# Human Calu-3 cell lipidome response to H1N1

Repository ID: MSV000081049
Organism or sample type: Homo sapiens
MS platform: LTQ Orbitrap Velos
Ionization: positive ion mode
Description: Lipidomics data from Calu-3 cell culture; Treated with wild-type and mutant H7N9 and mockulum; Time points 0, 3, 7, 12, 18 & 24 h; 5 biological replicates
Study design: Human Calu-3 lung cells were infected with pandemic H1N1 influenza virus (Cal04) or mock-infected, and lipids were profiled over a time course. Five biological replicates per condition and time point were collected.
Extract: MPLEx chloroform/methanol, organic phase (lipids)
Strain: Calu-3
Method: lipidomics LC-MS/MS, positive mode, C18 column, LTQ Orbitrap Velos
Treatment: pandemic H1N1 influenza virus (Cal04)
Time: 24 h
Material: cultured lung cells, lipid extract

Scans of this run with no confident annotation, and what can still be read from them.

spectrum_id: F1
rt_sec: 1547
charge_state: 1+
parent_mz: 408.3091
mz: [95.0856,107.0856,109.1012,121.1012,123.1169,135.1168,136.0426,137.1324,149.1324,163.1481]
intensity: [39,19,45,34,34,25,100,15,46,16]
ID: Ion formula probably C24H42NO4+. This scan alone may not settle the call. Estimated probability 0.50.
Annotated peaks: 163.1481 = C12H19+; 149.1324 = C11H17+; 137.1324 = C10H17+; 135.1168 = C10H15+; 123.1169 = C9H15+; 121.1012 = C9H13+; 109.1012 = C8H13+; 107.0856 = C8H11+; 95.0856 = C7H11+

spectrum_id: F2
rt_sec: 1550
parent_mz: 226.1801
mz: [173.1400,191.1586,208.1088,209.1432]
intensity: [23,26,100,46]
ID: The ion is C13H24NO2+. This scan alone may not settle the call. Some main peaks are unassigned, so the spectrum may be mixed.

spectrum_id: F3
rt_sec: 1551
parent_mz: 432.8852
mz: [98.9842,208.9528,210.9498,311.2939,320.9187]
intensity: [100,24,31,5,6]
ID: Reads as inorganic or metal-containing ion. Estimated probability 0.80.

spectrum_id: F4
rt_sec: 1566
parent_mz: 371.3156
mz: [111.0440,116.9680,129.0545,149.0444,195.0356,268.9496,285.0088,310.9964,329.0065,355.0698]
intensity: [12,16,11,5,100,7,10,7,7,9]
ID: The ion is C22H43O4+. Some main peaks are unassigned, so the spectrum may be mixed.

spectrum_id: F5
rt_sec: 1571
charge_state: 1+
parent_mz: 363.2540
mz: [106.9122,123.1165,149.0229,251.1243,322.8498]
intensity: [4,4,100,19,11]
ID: Tentatively Diheptyl phthalate, CCCCCCCOC(=O)c1ccccc1C(=O)OCCCCCCC or a related isomer (C22H34O4, [M+H]+). Likely class: Benzene and substituted derivatives. This scan alone may not settle the call. Estimated probability 0.62.
Annotated peaks: 149.0229 = C8H5O3+; 123.1165 = C9H15+
Possible structures for C22H34O4 [M+H]+ (probability): 0.24 Diheptyl phthalate, CCCCCCCOC(=O)c1ccccc1C(=O)OCCCCCCC; 0.04 Diisoheptyl phthalate, CC(C)CCCCOC(=O)c1ccccc1C(=O)OCCCCC(C)C; 0.04 CCCCCCOC(=O)c1ccccc1C(=O)OC(C)CCCC(C)C; 0.03 1-O-hexyl 2-O-octan-3-yl benzene-1,2-dicarboxylate, CCCCCCOC(=O)c1ccccc1C(=O)OC(CC)CCCCC; 0.65 not listed

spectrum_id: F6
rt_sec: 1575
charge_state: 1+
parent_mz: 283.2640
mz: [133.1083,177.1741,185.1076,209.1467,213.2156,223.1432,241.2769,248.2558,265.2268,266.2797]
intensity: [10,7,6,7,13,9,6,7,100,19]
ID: The ion is C18H35O2+. This scan alone may not settle the call. Some main peaks are unassigned, so the spectrum may be mixed.

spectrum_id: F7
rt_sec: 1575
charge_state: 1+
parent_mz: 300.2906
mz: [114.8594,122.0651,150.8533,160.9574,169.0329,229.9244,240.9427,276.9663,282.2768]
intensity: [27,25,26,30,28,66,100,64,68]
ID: Ion formula probably C18H38NO2+.

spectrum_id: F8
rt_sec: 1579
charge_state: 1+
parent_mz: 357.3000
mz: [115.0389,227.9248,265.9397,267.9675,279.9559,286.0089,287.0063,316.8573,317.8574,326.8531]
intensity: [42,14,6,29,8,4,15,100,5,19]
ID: Ion formula probably C21H41O4+. Some main peaks are unassigned, so the spectrum may be mixed.
